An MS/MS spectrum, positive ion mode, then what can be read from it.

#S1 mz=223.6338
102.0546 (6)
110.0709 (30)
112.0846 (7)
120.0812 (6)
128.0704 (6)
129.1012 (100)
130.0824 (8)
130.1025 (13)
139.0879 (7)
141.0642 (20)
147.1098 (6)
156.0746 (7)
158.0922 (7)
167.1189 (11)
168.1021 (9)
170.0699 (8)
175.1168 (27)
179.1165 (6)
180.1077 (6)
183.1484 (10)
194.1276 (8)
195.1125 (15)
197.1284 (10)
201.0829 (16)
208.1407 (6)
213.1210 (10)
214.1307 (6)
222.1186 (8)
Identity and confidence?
No formula scored well. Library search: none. RT = 61 s

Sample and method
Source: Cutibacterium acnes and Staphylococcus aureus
MS platform: maXis
Strain: KPA171202 and JE2
Material: culture supernatant XAD16 extract
Setting: anaerobic culture
Treatment: coculture
Method: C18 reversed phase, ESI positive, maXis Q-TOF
Medium: BHI liquid medium
Study: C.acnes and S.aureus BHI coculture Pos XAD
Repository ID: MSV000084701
